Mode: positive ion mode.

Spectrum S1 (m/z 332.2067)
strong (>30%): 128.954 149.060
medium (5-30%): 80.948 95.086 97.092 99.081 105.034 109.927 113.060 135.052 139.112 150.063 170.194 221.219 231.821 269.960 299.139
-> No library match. No formula scored well. Low-mass fragments fit 139.112 C9H15O+, 113.060 C6H9O2+, 99.081 C6H11O+, 95.086 C7H11+. Retention 4.3 min.

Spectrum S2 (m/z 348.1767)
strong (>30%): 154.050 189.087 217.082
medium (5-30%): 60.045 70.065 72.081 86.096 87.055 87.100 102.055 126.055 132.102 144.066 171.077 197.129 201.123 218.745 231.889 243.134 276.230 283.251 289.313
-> Tentatively Ser-Glu-Ile, CCC(C)C(NC(=O)C(CCC(=O)O)NC(=O)C(N)CO)C(=O)O or a related isomer (C14H25N3O7, [M+H]+). Class: Carboxylic acids and derivatives. Retention 0.9 min.
Assigned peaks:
60.045: C2H6NO+
70.065: C4H8N+
72.081: C4H10N+
86.096: C5H12N+
87.055: C3H7N2O+
102.055: C4H8NO2+
126.055: C6H8NO2+
132.102: C6H14NO2+
144.066: C6H10NO3+
154.050: C7H8NO3+
171.077: C7H11N2O3+
189.087: C7H13N2O4+
197.129: C10H17N2O2+
201.123: C9H17N2O3+
217.082: C8H13N2O5+
243.134: C11H19N2O4+
Structure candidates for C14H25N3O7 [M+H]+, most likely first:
Ser-Glu-Leu, CC(C)CC(NC(=O)C(CCC(=O)O)NC(=O)C(N)CO)C(=O)O: 0.24
Ser-Glu-Ile, CCC(C)C(NC(=O)C(CCC(=O)O)NC(=O)C(N)CO)C(=O)O: 0.07
something else: 0.69

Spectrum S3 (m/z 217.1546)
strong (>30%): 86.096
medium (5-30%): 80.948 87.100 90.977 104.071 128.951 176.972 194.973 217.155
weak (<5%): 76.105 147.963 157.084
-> Ion formula probably C10H21N2O3+. The call may need more than this one scan. Retention 1.2 min.
Assigned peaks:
86.096: C5H12N+
104.071: C4H10NO2+
217.155: C10H21N2O3+ precursor

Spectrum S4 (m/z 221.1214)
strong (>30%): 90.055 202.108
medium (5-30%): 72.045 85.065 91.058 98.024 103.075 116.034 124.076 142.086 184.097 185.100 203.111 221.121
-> Likely pantothenic acid, CC(C)(CO)C(O)C(=O)NCCC(=O)O (C9H17NO5, [M+H]+). The selected precursor is its M+1 isotope peak. Retention 0.6 min.

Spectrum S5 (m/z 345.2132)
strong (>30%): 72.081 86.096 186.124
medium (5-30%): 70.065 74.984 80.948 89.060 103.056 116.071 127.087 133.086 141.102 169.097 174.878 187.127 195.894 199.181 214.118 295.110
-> Likely formula C15H28N4O5 ([M+H]+, ion C15H29N4O5+). Retention 2.0 min.
Assigned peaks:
70.065: C4H8N+
72.081: C4H10N+
86.096: C5H12N+
89.060: C4H9O2+
116.071: C5H10NO2+
127.087: C6H11N2O+
133.086: C6H13O3+
141.102: C7H13N2O+
169.097: C8H13N2O2+
186.124: C8H16N3O2+
199.181: C11H23N2O+
214.118: C9H16N3O3+

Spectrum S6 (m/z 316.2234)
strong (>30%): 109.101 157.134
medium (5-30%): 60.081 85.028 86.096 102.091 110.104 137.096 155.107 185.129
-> Likely formula C15H29N3O4 ([M+H]+, ion C15H30N3O4+). This scan alone may not settle the call. Retention 2.5 min.
Assigned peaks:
60.081: C3H10N+
85.028: C4H5O2+
86.096: C5H12N+
102.091: C5H12NO+
109.101: C8H13+
137.096: C9H13O+
155.107: C9H15O2+
157.134: C8H17N2O+
185.129: C9H17N2O2+
Structure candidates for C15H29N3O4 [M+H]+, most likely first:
Ala-Ile-Ile, CCC(C)C(NC(=O)C(NC(=O)C(C)N)C(C)CC)C(=O)O: 0.06
Ala-Ile-Leu, CCC(C)C(NC(=O)C(C)N)C(=O)NC(CC(C)C)C(=O)O: 0.05
Ala-Leu-Ile, CCC(C)C(NC(=O)C(CC(C)C)NC(=O)C(C)N)C(=O)O: 0.04
Ala-Leu-Leu, CC(C)CC(NC(=O)C(CC(C)C)NC(=O)C(C)N)C(=O)O: 0.03
something else: 0.82

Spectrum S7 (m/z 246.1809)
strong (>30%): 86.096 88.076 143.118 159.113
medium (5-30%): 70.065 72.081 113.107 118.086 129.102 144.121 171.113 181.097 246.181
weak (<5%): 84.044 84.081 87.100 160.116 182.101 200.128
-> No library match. Ranked ion formulas (unconfirmed): C11H24N3O3+ (80% of fragment height). Assuming C11H24N3O3+: main product ions: 200.128 C10H18NO3+, 171.113 C8H15N2O2+, 159.113 C7H15N2O2+, 143.118 C7H15N2O+, 129.102 C6H13N2O+, 118.086 C5H12NO2+, 113.107 C6H13N2+, 88.076 C4H10NO+, 86.096 C5H12N+, 84.081 C5H10N+, 84.044 C4H6NO+, 72.081 C4H10N+, 70.065 C4H8N+. Retention 0.5 min.

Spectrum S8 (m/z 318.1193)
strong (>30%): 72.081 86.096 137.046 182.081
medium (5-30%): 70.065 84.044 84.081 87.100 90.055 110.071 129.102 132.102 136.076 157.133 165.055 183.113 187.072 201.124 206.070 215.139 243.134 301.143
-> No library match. Ranked ion formulas (unconfirmed): C14H16N5O4+ (75% of fragment height). Low-mass fragments fit 157.133 C8H17N2O+, 137.046 C5H5N4O+, 136.076 C8H10NO+, 132.102 C6H14NO2+, 129.102 C6H13N2O+, 110.071 C5H8N3+, 90.055 C3H8NO2+, 86.096 C5H12N+, 84.081 C5H10N+, 84.044 C4H6NO+, 72.081 C4H10N+, 70.065 C4H8N+. Retention 0.4 min.

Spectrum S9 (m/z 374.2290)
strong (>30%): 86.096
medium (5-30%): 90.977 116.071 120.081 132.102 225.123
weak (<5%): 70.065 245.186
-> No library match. Ranked ion formulas (unconfirmed): C17H32N3O6+ (59% of fragment height). Low-mass fragments fit 132.102 C6H14NO2+, 120.081 C8H10N+, 116.071 C5H10NO2+, 86.096 C5H12N+. Retention 3.0 min.

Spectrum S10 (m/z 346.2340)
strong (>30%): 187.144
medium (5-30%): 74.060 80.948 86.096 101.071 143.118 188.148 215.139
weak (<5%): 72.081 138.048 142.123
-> Tentatively Thr-Leu-Ile, CCC(C)C(NC(=O)C(CC(C)C)NC(=O)C(N)C(C)O)C(=O)O or a related isomer (C16H31N3O5, [M+H]+). Class: Polypeptides. Retention 2.5 min.
Assigned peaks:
72.081: C4H10N+
74.060: C3H8NO+
86.096: C5H12N+
101.071: C4H9N2O+
142.123: C8H16NO+
143.118: C7H15N2O+
187.144: C9H19N2O2+
215.139: C10H19N2O3+
Structure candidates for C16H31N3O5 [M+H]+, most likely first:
Thr-Ile-Ile, CCC(C)C(NC(=O)C(NC(=O)C(N)C(C)O)C(C)CC)C(=O)O: 0.13
Thr-Ile-Leu, CCC(C)C(NC(=O)C(N)C(C)O)C(=O)NC(CC(C)C)C(=O)O: 0.07
Thr-Leu-Ile, CCC(C)C(NC(=O)C(CC(C)C)NC(=O)C(N)C(C)O)C(=O)O: 0.05
something else: 0.75

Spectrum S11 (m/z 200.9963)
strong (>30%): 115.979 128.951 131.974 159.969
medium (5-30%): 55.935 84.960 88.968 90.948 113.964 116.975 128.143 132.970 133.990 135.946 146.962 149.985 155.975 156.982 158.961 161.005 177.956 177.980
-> Likely inorganic or metal-containing ion. Retention 0.8 min.

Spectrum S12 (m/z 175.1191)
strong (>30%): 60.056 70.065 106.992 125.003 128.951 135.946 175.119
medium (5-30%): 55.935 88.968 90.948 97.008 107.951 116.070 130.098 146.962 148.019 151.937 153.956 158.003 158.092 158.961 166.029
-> Likely Arginine, NC(N)=NCCCC(N)C(=O)O (C6H14N4O2, [M+H]+). Much of the strong signal is not assigned to this ion. Retention 0.9 min.

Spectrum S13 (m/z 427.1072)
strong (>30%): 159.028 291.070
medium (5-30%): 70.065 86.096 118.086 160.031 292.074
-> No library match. Ranked ion formulas (unconfirmed): C20H19N4O5S+ (86% of fragment height). The first would be C20H18N4O5S as [M+H]+. Assuming C20H19N4O5S+: assigned ions: 291.070 C16H11N4S+, 70.065 C4H8N+. Retention 0.4 min.

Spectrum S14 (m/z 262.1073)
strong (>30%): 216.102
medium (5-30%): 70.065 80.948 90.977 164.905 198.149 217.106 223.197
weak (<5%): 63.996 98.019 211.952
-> Likely formula C14H15NO4 ([M+H]+, ion C14H16NO4+). This scan alone may not settle the call. Retention 3.3 min.
Assigned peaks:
70.065: C4H8N+
216.102: C13H14NO2+ loss of CH2O2

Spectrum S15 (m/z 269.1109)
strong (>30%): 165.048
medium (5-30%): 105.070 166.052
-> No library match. Ranked ion formulas (unconfirmed): C16H17N2S+ (40% of fragment height). Low-mass fragments fit 105.070 C8H9+. Retention 3.6 min.

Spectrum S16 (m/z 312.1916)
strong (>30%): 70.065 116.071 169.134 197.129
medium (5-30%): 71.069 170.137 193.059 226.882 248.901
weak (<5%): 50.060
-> Tentatively Pro-Val-Pro, CC(C)C(NC(=O)C1CCCN1)C(=O)N1CCCC1C(=O)O or a related isomer (C15H25N3O4, [M+H]+). Class: Carboxylic acids and derivatives. Retention 0.8 min.
Assigned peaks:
70.065: C4H8N+
116.071: C5H10NO2+
169.134: C9H17N2O+
197.129: C10H17N2O2+
Structure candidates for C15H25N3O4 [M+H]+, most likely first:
Pro-Val-Pro, CC(C)C(NC(=O)C1CCCN1)C(=O)N1CCCC1C(=O)O: 0.61
Val-pro-pro, CC(C)C(N)C(=O)N1CCCC1C(=O)N1CCCC1C(=O)O: 0.06
something else: 0.33

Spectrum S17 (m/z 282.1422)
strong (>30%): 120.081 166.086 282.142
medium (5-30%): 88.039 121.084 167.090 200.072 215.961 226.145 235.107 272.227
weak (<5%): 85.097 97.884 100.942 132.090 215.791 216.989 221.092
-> Likely formula C11H21N3O4 ([M+Na]+, ion C11H21N3NaO4+). This ion alone may not settle the call. Retention 1.1 min.
Assigned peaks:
88.039: C3H6NO2+
120.081: C8H10N+
166.086: C9H12NO2+
282.142: C11H21N3NaO4+ precursor

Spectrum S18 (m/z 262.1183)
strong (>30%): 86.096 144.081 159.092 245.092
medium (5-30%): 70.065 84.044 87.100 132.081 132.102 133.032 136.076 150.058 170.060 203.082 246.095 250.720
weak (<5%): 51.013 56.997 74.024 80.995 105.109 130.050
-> [M+H]+ of C13H15N3O3; probably Trp-gly, NC(Cc1c[nH]c2ccccc12)C(=O)NCC(=O)O or a near isomer. Retention 1.2 min.
Assigned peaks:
56.997: C2HO2+
70.065: C4H8N+
74.024: C2H4NO2+
84.044: C4H6NO+
86.096: C5H12N+
130.050: C5H8NO3+
132.081: C9H10N+
136.076: C8H10NO+
144.081: C10H10N+
159.092: C10H11N2+
170.060: C11H8NO+ loss of C2H8N2O2
203.082: C11H11N2O2+ loss of C2H5NO
245.092: C13H13N2O3+ loss of NH3
Structure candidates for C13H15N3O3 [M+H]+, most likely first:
Trp-gly, NC(Cc1c[nH]c2ccccc12)C(=O)NCC(=O)O: 0.77
something else: 0.23

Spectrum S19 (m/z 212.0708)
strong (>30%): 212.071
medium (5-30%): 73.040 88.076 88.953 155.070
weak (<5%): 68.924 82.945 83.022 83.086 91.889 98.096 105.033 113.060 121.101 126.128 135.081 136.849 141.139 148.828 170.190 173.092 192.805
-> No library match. No formula scored well. Low-mass fragments fit 135.081 C9H11O+, 88.076 C4H10NO+, 73.040 C2H5N2O+. Retention 4.3 min.

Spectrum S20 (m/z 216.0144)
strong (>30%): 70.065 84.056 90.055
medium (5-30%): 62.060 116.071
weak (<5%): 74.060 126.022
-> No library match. No formula scored well. Retention 0.2 min.

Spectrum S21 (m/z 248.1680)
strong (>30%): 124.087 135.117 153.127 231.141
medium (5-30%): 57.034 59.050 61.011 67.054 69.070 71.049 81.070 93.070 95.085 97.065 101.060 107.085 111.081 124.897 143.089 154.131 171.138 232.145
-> Ion formula C12H26NO2S+; adduct and structure open. This scan alone may not settle the call. Retention 3.6 min.
Assigned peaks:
57.034: C3H5O+
59.050: C3H7O+
61.011: C2H5S+
67.054: C5H7+
69.070: C5H9+
71.049: C4H7O+
81.070: C6H9+
93.070: C7H9+
95.085: C7H11+
97.065: C6H9O+
101.060: C5H9O2+
107.085: C8H11+
111.081: C7H11O+
135.117: C10H15+
143.089: C8H15S+
153.127: C10H17O+ loss of C2H9NOS
171.138: C10H19O2+ loss of C2H7NS
231.141: C12H23O2S+ loss of NH3

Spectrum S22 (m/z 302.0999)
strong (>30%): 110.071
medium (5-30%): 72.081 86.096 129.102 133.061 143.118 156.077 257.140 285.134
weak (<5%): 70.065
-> Ion formula probably C14H17NNaO5+. This ion alone may not settle the call. Retention 0.4 min.

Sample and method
Organism: Mus sp.
Instrument: Q Exactive
Material: small intestine lumen contents
Study: Mice GI lumen contents
Repository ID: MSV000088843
